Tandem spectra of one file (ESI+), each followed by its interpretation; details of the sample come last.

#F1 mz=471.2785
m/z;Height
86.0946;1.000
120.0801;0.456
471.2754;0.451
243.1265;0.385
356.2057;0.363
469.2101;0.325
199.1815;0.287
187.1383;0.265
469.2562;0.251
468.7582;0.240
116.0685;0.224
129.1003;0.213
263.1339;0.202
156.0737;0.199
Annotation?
Tentative composition C22H39N4O7+. This scan alone may not settle the call. Estimated probability 0.78. Eluted at 3.4 min.
Peak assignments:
m/z 471.2754 C22H39N4O7+ (precursor)
m/z 356.2057 C18H30NO6+
m/z 263.1339 C9H19N4O5+
m/z 199.1815 C11H23N2O+
m/z 120.0801 C8H10N+

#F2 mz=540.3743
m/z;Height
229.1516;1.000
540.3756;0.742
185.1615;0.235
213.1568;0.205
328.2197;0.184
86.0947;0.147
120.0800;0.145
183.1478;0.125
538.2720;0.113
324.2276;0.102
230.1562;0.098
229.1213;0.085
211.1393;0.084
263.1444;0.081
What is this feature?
Likely formula C27H49N5O6 ([M+H]+, ion C27H50N5O6+). This scan alone may not settle the call. Estimated probability 0.82. Eluted at 3.5 min.
Peak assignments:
m/z 540.3756 C27H50N5O6+ (precursor)
m/z 324.2276 C17H30N3O3+
m/z 263.1444 C19H19O+
m/z 229.1213 C15H17O2+
m/z 211.1393 C6H19N4O4+
m/z 120.0800 C8H10N+
m/z 86.0947 C5H12N+

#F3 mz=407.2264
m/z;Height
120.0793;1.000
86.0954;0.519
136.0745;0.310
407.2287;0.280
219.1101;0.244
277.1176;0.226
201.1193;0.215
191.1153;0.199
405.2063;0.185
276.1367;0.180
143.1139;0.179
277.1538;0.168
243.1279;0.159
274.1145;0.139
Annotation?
Tentative composition C20H31N4O5+. Another ion of the same compound would help confirm this. Estimated probability 0.52. Eluted at 3.0 min.
Peak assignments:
m/z 407.2287 C20H31N4O5+ (precursor)
m/z 277.1538 C15H21N2O3+
m/z 277.1176 C14H17N2O4+
m/z 136.0745 C8H10NO+
m/z 120.0793 C8H10N+
m/z 86.0954 C5H12N+

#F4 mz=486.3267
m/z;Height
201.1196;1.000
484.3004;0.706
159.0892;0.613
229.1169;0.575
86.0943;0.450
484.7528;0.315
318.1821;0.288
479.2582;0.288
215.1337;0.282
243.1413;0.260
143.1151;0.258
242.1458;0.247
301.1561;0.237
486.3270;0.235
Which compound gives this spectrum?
Likely formula C23H43N5O6 ([M+H]+, ion C23H44N5O6+). This scan alone may not settle the call. Estimated probability 0.70. Eluted at 3.4 min.
Peak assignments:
m/z 486.3270 C23H44N5O6+ (precursor)
m/z 242.1458 C6H20N5O5+
m/z 229.1169 C10H17N2O4+

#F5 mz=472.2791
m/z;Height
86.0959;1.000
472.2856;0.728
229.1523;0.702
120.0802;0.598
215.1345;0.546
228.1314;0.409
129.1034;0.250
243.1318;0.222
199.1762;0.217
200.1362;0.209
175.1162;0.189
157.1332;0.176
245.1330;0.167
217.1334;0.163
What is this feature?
Fragments with one fitting formula: 86.0959 C5H12N+. No formula scored well. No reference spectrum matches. Eluted at 3.1 min.

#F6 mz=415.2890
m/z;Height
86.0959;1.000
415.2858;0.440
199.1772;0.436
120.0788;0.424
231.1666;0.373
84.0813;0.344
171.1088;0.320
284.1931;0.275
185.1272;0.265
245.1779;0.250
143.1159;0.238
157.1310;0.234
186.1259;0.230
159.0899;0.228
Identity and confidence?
Fragments with one fitting formula: 86.0959 C5H12N+, 84.0813 C5H10N+. No formula scored well. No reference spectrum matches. Eluted at 3.0 min.

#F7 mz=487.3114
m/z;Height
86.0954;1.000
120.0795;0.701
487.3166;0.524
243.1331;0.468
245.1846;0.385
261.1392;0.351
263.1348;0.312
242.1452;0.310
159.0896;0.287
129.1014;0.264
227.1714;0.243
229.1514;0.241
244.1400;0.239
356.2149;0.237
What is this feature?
Likely formula C23H42N4O7 ([M+H]+, ion C23H43N4O7+). This scan alone may not settle the call. Estimated probability 0.81. Eluted at 3.2 min.
Peak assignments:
m/z 487.3166 C23H43N4O7+ (precursor)
m/z 356.2149 C17H30N3O5+
m/z 263.1348 C9H19N4O5+
m/z 261.1392 C18H17N2+
m/z 245.1846 C12H25N2O3+
m/z 243.1331 C11H19N2O4+
m/z 129.1014 C6H13N2O+
m/z 120.0795 C8H10N+
m/z 86.0954 C5H12N+

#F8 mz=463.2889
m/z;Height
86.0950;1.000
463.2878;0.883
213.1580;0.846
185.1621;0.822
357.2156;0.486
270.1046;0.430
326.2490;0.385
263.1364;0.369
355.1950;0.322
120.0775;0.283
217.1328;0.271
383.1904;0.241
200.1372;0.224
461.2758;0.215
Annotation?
Tentative composition C22H40N4NaO5+. Another ion of the same compound would help confirm this. Estimated probability 0.77. Eluted at 3.1 min.
Peak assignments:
m/z 463.2878 C22H40N4NaO5+ (precursor)
m/z 270.1046 C9H17N3NaO5+
m/z 86.0950 C5H12N+

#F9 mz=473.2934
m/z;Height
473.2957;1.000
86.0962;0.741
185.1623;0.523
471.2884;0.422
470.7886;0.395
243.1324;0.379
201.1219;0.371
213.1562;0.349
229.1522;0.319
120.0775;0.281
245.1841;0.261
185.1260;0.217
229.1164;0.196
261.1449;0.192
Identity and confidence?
Tentative composition C22H41N4O7+. This spectrum alone may not be enough to confirm it. Estimated probability 0.52. Eluted at 3.0 min.
Peak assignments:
m/z 473.2957 C22H41N4O7+ (precursor)
m/z 261.1449 C11H21N2O5+
m/z 245.1841 C12H25N2O3+
m/z 243.1324 C11H19N2O4+
m/z 229.1522 C11H21N2O3+
m/z 201.1219 C9H17N2O3+
m/z 120.0775 C3H10N3O2+
m/z 86.0962 C5H12N+

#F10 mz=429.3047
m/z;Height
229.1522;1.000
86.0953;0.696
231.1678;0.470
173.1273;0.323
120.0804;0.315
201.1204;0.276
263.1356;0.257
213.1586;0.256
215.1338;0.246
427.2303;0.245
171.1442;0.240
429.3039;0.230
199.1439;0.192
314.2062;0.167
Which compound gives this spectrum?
Tentative composition C21H41N4O5+. This spectrum alone may not be enough to confirm it. Estimated probability 0.61. Eluted at 2.9 min.
Peak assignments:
m/z 429.3039 C21H41N4O5+ (precursor)
m/z 314.2062 C15H28N3O4+
m/z 263.1356 C9H19N4O5+
m/z 231.1678 C11H23N2O3+
m/z 229.1522 C11H21N2O3+
m/z 213.1586 C11H21N2O2+
m/z 199.1439 C10H19N2O2+
m/z 173.1273 C8H17N2O2+
m/z 120.0804 C8H10N+
m/z 86.0953 C5H12N+

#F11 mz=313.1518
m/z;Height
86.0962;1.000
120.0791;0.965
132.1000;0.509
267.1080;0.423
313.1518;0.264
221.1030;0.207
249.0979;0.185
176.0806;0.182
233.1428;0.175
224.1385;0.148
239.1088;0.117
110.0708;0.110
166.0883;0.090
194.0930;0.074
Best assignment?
[M+H]+ of C18H20N2O3; a weak lead is Phe-Phe, NC(Cc1ccccc1)C(=O)NC(Cc1ccccc1)C(=O)O or something close to it. Likely class: Carboxylic acids and derivatives. Estimated probability 0.52. Eluted at 2.8 min.
Peak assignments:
m/z 313.1518 C18H21N2O3+ (precursor)
m/z 239.1088 C16H15O2+ (C2H6N2O lost)
m/z 120.0791 C8H10N+
m/z 86.0962 C5H12N+
Ranked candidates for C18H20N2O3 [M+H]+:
Phe-Phe, NC(Cc1ccccc1)C(=O)NC(Cc1ccccc1)C(=O)O, p=52%
something else, p=48%

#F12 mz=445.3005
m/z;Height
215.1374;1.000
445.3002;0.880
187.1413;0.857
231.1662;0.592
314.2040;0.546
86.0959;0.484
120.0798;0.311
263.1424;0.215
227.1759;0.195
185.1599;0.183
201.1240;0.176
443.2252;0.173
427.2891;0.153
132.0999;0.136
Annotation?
Neutral losses: H2O to 427.2891. Fragments with one fitting formula: 86.0959 C5H12N+. No formula scored well. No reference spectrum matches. Eluted at 3.1 min.

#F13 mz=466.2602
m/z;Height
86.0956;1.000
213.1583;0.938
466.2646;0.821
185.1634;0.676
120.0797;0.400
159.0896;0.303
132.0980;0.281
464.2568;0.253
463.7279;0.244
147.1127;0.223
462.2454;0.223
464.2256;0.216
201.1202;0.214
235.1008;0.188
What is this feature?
Fragments with one fitting formula: 86.0956 C5H12N+. No formula scored well. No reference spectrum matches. Eluted at 3.3 min.

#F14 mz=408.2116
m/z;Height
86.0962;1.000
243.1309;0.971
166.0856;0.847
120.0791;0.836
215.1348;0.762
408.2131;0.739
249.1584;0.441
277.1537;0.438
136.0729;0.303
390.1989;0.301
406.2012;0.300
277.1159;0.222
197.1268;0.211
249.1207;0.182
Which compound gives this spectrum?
[M+H]+ of C20H29N3O6; a weak lead is Glu-Ile-Phe, CCC(C)C(NC(=O)C(N)CCC(=O)O)C(=O)NC(Cc1ccccc1)C(=O)O or something close to it. Estimated probability 0.51. Eluted at 2.9 min.
Peak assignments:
m/z 408.2131 C20H30N3O6+ (precursor)
m/z 390.1989 C20H28N3O5+ (H2O lost)
m/z 277.1537 C15H21N2O3+
m/z 277.1159 C14H17N2O4+
m/z 249.1584 C14H21N2O2+
m/z 197.1268 C10H17N2O2+
m/z 166.0856 C9H12NO2+
m/z 120.0791 C8H10N+
m/z 86.0962 C5H12N+
Ranked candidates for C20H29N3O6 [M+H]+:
Glu-Ile-Phe, CCC(C)C(NC(=O)C(N)CCC(=O)O)C(=O)NC(Cc1ccccc1)C(=O)O, p=8%
Glu-Leu-Phe, CC(C)CC(NC(=O)C(N)CCC(=O)O)C(=O)NC(Cc1ccccc1)C(=O)O, p=6%
something else, p=86%

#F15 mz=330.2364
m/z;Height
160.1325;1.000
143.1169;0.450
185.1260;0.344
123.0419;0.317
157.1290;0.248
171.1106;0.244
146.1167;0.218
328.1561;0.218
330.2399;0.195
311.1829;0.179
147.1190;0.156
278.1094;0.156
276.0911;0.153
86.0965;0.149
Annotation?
Tentative composition C16H32N3O4+. This scan alone may not settle the call. Eluted at 3.3 min.

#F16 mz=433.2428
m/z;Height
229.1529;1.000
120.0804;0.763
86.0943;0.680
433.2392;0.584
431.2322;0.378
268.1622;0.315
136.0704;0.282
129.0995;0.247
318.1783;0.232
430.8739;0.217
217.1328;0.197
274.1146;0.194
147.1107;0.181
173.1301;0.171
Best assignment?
Likely formula C22H32N4O5 ([M+H]+, ion C22H33N4O5+). This scan alone may not settle the call. Estimated probability 0.79. Eluted at 3.2 min.
Peak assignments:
m/z 433.2392 C22H33N4O5+ (precursor)
m/z 318.1783 C17H24N3O3+
m/z 229.1529 C11H21N2O3+
m/z 217.1328 C13H17N2O+
m/z 173.1301 C8H17N2O2+
m/z 136.0704 C3H10N3O3+
m/z 120.0804 C8H10N+

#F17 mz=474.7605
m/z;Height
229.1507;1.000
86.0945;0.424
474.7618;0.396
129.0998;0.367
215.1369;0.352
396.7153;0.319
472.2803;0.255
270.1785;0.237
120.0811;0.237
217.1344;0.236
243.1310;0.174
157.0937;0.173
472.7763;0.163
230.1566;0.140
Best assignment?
Neutral losses: C6H6 to 396.7153. Fragments with one fitting formula: 120.0811 C8H10N+. No formula scored well. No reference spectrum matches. Eluted at 3.2 min.

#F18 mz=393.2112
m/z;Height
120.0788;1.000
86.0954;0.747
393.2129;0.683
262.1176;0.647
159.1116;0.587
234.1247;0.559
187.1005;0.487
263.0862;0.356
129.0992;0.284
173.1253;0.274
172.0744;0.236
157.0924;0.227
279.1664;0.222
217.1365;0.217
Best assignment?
Likely formula C19H28N4O5 ([M+H]+, ion C19H29N4O5+). This scan alone may not settle the call. Estimated probability 0.84. Eluted at 2.8 min.
Peak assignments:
m/z 393.2129 C19H29N4O5+ (precursor)
m/z 279.1664 C10H23N4O5+
m/z 262.1176 C13H16N3O3+
m/z 234.1247 C12H16N3O2+
m/z 172.0744 C11H10NO+
m/z 159.1116 C7H15N2O2+
m/z 86.0954 C5H12N+
Ranked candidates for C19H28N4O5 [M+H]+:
Asn-Ile-Phe, CCC(C)C(NC(=O)C(N)CC(N)=O)C(=O)NC(Cc1ccccc1)C(=O)O, p=4%
Phe-Asn-Ile, CCC(C)C(NC(=O)C(CC(N)=O)NC(=O)C(N)Cc1ccccc1)C(=O)O, p=3%
Asn-Leu-Phe, CC(C)CC(NC(=O)C(N)CC(N)=O)C(=O)NC(Cc1ccccc1)C(=O)O, p=3%
something else, p=90%

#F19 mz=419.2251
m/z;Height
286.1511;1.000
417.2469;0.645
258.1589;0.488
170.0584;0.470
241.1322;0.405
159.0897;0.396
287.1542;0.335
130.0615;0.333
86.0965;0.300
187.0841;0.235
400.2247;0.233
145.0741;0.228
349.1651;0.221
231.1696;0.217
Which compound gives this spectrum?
Fragments with one fitting formula: 86.0965 C5H12N+. No formula scored well. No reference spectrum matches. Eluted at 3.4 min.

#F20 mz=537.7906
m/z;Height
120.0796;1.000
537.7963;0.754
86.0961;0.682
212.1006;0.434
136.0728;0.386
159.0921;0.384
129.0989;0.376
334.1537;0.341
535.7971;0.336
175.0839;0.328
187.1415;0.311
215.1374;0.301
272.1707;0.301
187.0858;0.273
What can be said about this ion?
Fragments with one fitting formula: 86.0961 C5H12N+. No formula scored well. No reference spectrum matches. Eluted at 3.3 min.

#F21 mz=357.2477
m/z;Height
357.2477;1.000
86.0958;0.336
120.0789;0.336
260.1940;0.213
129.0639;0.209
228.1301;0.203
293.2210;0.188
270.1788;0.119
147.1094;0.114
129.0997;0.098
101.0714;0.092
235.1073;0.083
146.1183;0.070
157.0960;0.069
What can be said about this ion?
Fragments with one fitting formula: 101.0714 C4H9N2O+, 86.0958 C5H12N+. No formula scored well. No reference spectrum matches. Eluted at 2.8 min.

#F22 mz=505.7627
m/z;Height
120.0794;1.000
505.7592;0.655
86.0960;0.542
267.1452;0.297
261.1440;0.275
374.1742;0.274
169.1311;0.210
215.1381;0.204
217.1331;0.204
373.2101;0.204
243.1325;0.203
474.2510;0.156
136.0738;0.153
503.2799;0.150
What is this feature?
Fragments with one fitting formula: 86.0960 C5H12N+. No formula scored well. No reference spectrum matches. Eluted at 3.0 min.

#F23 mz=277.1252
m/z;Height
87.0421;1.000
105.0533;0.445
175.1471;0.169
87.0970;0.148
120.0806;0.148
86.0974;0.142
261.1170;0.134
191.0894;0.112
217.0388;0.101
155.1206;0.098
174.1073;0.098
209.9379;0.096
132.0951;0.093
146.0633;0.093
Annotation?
Fragments with one fitting formula: 105.0533 C4H9O3+, 86.0974 C5H12N+. No formula scored well. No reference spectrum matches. Eluted at 2.7 min.

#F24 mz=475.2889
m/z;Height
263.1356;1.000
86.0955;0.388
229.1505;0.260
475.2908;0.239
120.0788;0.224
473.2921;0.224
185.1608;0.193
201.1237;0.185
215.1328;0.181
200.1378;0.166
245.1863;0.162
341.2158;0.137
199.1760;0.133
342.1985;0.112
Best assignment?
Tentative composition C25H39N4O5+. Estimated probability 0.68. Eluted at 3.3 min.
Peak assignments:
m/z 475.2908 C25H39N4O5+ (precursor)
m/z 341.2158 C16H29N4O4+
m/z 263.1356 C9H19N4O5+
m/z 245.1863 C12H25N2O3+
m/z 201.1237 C9H17N2O3+
m/z 200.1378 C9H18N3O2+
m/z 86.0955 C5H12N+

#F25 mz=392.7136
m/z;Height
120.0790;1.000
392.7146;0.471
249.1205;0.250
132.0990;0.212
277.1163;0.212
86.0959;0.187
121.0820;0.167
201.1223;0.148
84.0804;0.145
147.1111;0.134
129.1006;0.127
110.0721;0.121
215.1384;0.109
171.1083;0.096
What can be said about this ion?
Fragments with one fitting formula: 147.1111 C6H15N2O2+, 86.0959 C5H12N+, 84.0804 C5H10N+. No formula scored well. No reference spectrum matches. Eluted at 3.0 min.

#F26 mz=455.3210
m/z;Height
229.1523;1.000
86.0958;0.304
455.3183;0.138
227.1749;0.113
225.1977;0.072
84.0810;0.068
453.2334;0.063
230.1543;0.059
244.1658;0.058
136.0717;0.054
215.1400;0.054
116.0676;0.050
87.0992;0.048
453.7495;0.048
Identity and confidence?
Likely formula C23H42N4O5 ([M+H]+, ion C23H43N4O5+). Likely class: Polypeptides. This scan alone may not settle the call. Estimated probability 0.91. Eluted at 3.3 min.
Peak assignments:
m/z 455.3183 C23H43N4O5+ (precursor)
m/z 244.1658 C11H22N3O3+
m/z 229.1523 C11H21N2O3+
m/z 227.1749 C12H23N2O2+
m/z 225.1977 C13H25N2O+
m/z 215.1400 C10H19N2O3+
m/z 136.0717 C3H10N3O3+
m/z 86.0958 C5H12N+
m/z 84.0810 C5H10N+

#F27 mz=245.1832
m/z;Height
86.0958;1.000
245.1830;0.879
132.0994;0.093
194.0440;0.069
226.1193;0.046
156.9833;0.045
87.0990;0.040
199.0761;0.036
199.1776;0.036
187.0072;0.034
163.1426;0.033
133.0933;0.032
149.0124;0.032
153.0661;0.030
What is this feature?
Likely formula C12H24N2O3 ([M+H]+, ion C12H25N2O3+). Likely class: Carboxylic acids and derivatives. This scan alone may not settle the call. Estimated probability 0.86. Eluted at 3.0 min.
Peak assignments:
m/z 245.1830 C12H25N2O3+ (precursor)
m/z 86.0958 C5H12N+
Ranked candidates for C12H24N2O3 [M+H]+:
Leucylleucine, CC(C)CC(N)C(=O)NC(CC(C)C)C(=O)O, p=17%
H-Leu-Ile-OH, CCC(C)C(NC(=O)C(N)CC(C)C)C(=O)O, p=4%
something else, p=79%

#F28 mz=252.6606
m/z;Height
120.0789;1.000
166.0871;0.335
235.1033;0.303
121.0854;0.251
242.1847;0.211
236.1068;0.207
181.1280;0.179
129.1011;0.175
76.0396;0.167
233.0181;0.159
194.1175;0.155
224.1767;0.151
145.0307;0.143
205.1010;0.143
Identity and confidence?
No formula scored well. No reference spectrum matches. Eluted at 2.8 min.

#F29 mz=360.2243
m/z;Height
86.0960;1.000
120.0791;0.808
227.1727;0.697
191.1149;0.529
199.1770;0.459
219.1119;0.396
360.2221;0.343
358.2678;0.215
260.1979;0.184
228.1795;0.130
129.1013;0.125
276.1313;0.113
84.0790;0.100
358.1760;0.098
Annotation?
Tentative composition C20H30N3O3+. Another ion of the same compound would help confirm this. Estimated probability 0.58. Eluted at 3.0 min.
Peak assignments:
m/z 276.1313 C14H18N3O3+ (C6H12 lost)
m/z 219.1119 C12H15N2O2+
m/z 129.1013 C6H13N2O+
m/z 120.0791 C8H10N+
m/z 86.0960 C5H12N+
m/z 84.0790 C5H10N+

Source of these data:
Sample origin: Mus musculus
Mass spectrometer: maXis
Study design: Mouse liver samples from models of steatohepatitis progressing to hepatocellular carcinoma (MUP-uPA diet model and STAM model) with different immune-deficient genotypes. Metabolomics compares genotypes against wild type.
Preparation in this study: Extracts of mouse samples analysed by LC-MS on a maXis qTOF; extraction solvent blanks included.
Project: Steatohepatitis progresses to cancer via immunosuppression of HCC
